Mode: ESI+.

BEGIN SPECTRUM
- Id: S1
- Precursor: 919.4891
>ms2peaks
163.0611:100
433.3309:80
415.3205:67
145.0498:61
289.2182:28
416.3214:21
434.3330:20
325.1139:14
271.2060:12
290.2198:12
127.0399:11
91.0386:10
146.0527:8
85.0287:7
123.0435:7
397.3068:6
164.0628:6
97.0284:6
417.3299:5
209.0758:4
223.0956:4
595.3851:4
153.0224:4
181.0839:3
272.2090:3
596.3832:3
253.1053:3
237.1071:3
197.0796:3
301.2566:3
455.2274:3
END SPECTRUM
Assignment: [M+H]+ of C45H74O19; a weak lead is CC1CCC2(OC1)OC1CC3C4CCC5CC(OC6OC(CO)C(OC7OC(CO)C(O)C(O)C7O)C(O)C6OC6OC(CO)C(O)C(O)C6O)C(O)CC5(C)C4CCC3(C)C1C2C or something close to it. Likely class: Steroids and steroid derivatives. Elutes at 6.1 min.
Annotated peaks: m/z 85.0287 C4H5O2+; m/z 91.0386 C3H7O3+; m/z 97.0284 C5H5O2+; m/z 127.0399 C6H7O3+; m/z 145.0498 C6H9O4+; m/z 163.0611 C6H11O5+; m/z 271.2060 C19H27O+; m/z 289.2182 C19H29O2+; m/z 325.1139 C12H21O10+; m/z 415.3205 C27H43O3+; m/z 433.3309 C27H45O4+
Candidates for C45H74O19 [M+H]+, with the chance of each: CC1=C(CCC(C)COC2OC(CO)C(O)C(O)C2O)OC2CC3C4CCC5CC(OC6OC(CO)C(O)C(O)C6OC6OC(CO)C(O)C(O)C6O)C(O)CC5(C)C4CCC3(C)C12: 0.04; CC1CCC2(OC1)OC1CC3C4CCC5CC(OC6OC(CO)C(O)C(OC7OC(CO)C(O)C(O)C7OC7OC(CO)C(O)C(O)C7O)C6O)C(O)CC5(C)C4CCC3(C)C1C2C: 0.04; CC1CCC2(OC1)OC1CC3C4CCC5CC(OC6OC(CO)C(OC7OC(CO)C(O)C(O)C7O)C(O)C6OC6OC(CO)C(O)C(O)C6O)C(O)CC5(C)C4CCC3(C)C1C2C: 0.03; none of these: 0.89

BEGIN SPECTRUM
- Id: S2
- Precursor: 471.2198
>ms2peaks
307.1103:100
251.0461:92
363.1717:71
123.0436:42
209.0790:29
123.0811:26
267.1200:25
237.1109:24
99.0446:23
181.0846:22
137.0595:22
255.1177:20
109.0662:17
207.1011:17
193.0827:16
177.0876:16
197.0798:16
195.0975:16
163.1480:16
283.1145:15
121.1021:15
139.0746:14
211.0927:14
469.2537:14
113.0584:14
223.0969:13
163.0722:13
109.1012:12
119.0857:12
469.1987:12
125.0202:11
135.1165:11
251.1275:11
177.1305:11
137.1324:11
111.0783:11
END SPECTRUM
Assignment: By mass alone: 163.1480 C12H19+, 137.1324 C10H17+, 135.1165 C10H15+, 121.1021 C9H13+, 119.0857 C9H11+, 109.1012 C8H13+, 99.0446 C5H7O2+. Elutes at 8.3 min.

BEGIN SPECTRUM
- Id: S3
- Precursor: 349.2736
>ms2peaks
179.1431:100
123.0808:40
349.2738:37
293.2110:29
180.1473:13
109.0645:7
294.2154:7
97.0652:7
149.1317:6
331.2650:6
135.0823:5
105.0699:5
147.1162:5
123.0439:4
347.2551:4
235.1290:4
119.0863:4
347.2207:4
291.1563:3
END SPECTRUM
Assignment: Composition C22H37O3+; not identified further. This scan alone may not settle the call. Elutes at 7.7 min.
Annotated peaks: m/z 97.0652 C6H9O+; m/z 105.0699 C8H9+; m/z 109.0645 C7H9O+; m/z 179.1431 C12H19O+; m/z 293.2110 C18H29O3+ (C4H8 lost); m/z 331.2650 C22H35O2+ (H2O lost); m/z 349.2738 C22H37O3+ (precursor)

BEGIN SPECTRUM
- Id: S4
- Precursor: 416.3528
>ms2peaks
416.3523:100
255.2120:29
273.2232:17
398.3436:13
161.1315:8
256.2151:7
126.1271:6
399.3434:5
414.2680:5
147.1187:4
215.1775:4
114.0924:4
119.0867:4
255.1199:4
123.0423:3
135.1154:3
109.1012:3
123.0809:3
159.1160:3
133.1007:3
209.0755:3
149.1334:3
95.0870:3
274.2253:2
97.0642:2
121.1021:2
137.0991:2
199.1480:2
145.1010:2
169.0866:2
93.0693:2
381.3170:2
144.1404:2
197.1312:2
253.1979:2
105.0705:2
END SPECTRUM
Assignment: Likely Tomatidine, CC1CCC2(NC1)OC1CC3C4CCC5CC(O)CCC5(C)C4CCC3(C)C1C2C (C27H45NO2, [M+H]+). Likely class: Steroids and steroid derivatives. This scan alone may not settle the call. Elutes at 6.2 min.
Annotated peaks: m/z 93.0693 C7H9+; m/z 97.0642 C6H9O+; m/z 105.0705 C8H9+; m/z 109.1012 C8H13+; m/z 114.0924 C6H12NO+; m/z 119.0867 C9H11+; m/z 121.1021 C9H13+; m/z 126.1271 C8H16N+; m/z 133.1007 C10H13+; m/z 145.1010 C11H13+; m/z 149.1334 C11H17+; m/z 199.1480 C15H19+; m/z 255.2120 C19H27+; m/z 273.2232 C19H29O+; m/z 381.3170 C27H41O+ (H2O + NH3 lost); m/z 398.3436 C27H44NO+ (H2O lost); m/z 416.3523 C27H46NO2+ (precursor)
Candidates for C27H45NO2 [M+H]+, with the chance of each: Tomatidine, CC1CCC2(NC1)OC1CC3C4CCC5CC(O)CCC5(C)C4CCC3(C)C1C2C: 0.85; none of these: 0.15

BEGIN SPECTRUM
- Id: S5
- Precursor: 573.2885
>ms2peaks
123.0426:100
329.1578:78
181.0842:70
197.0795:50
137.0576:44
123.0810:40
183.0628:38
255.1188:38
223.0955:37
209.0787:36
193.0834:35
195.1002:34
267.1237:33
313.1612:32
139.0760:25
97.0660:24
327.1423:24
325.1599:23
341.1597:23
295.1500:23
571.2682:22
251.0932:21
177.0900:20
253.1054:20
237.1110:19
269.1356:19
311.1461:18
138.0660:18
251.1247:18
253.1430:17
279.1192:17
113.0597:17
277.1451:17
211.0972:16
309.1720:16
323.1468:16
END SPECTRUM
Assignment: By mass alone: 138.0660 C6H8N3O+. Elutes at 8.9 min.

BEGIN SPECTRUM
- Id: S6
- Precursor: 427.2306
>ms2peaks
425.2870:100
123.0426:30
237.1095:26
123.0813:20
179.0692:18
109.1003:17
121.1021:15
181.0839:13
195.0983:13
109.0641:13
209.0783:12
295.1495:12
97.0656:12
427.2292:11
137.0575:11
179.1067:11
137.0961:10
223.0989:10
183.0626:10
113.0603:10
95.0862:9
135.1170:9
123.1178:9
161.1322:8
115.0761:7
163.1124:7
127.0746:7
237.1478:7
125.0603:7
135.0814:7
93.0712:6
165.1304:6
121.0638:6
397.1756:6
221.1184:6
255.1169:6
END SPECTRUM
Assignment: Ion formula probably C20H36NaO8+. The call may need more than this one scan. Elutes at 8.6 min.
Annotated peaks: m/z 95.0862 C7H11+; m/z 97.0656 C6H9O+; m/z 109.0641 C7H9O+; m/z 113.0603 C6H9O2+; m/z 115.0761 C6H11O2+; m/z 121.1021 C9H13+; m/z 123.1178 C9H15+; m/z 125.0603 C7H9O2+; m/z 135.0814 C9H11O+; m/z 135.1170 C10H15+; m/z 137.0961 C9H13O+; m/z 161.1322 C12H17+; m/z 163.1124 C11H15O+; m/z 179.0692 C8H12NaO3+; m/z 179.1067 C11H15O2+; m/z 183.0626 C7H12NaO4+; m/z 221.1184 C13H17O3+; m/z 237.1478 C12H22NaO3+; m/z 427.2292 C20H36NaO8+ (precursor)

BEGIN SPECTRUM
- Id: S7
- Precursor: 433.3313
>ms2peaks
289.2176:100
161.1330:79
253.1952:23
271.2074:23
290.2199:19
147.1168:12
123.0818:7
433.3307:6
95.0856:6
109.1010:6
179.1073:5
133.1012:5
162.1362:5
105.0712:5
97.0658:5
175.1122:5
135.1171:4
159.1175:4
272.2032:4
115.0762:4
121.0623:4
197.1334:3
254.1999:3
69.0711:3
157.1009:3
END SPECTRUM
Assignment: Likely Chlorogenin, CC1CCC2(OC1)OC1CC3C4CC(O)C5CC(O)CCC5(C)C4CCC3(C)C1C2C or a close isomer (C27H44O4, [M+H]+). Likely class: Prenol lipids. Elutes at 7.7 min.
Annotated peaks: m/z 95.0856 C7H11+; m/z 97.0658 C6H9O+; m/z 109.1010 C8H13+; m/z 133.1012 C10H13+; m/z 135.1171 C10H15+; m/z 147.1168 C11H15+; m/z 159.1175 C12H15+; m/z 161.1330 C12H17+; m/z 175.1122 C12H15O+; m/z 179.1073 C11H15O2+; m/z 271.2074 C19H27O+; m/z 289.2176 C19H29O2+; m/z 433.3307 C27H45O4+ (precursor)
Candidates for C27H44O4 [M+H]+, with the chance of each: Gitogenin, CC1CCC2(OC1)OC1CC3C4CCC5CC(O)C(O)CC5(C)C4CCC3(C)C1C2C: 0.30; 5beta-spirostan-1beta,3alpha-diol, CC1CCC2(OC1)OC1CC3C4CCC5CC(O)CC(O)C5(C)C4CCC3(C)C1C2C: 0.09; Digalogenin, CC1CCC2(OC1)OC1C(O)C3C4CCC5CC(O)CCC5(C)C4CCC3(C)C1C2C: 0.08; CC1CCC2(OC1)OC1CC3C4CCC5C(O)C(O)CCC5(C)C4CCC3(C)C1C2C: 0.07; Chlorogenin, CC1CCC2(OC1)OC1CC3C4CC(O)C5CC(O)CCC5(C)C4CCC3(C)C1C2C: 0.06; none of these: 0.40

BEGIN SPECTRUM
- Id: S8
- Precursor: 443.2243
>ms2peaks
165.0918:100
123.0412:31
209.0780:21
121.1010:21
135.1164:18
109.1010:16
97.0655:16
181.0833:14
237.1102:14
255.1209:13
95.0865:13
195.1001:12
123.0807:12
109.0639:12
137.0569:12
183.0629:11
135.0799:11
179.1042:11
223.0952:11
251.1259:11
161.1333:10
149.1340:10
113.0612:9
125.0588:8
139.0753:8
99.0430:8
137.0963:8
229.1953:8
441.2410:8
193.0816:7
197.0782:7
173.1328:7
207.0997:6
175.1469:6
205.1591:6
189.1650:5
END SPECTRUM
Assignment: By mass alone: 173.1328 C13H17+, 161.1333 C12H17+, 135.1164 C10H15+, 121.1010 C9H13+, 109.1010 C8H13+, 97.0655 C6H9O+, 95.0865 C7H11+. Elutes at 7.9 min.

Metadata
Source given for the study: Homo sapiens
Acquired on: maXis
Method: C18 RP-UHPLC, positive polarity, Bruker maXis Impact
Extract: ethanol
Data set: CIAO C18-LC-MS/MS Positive Polarity
Accession: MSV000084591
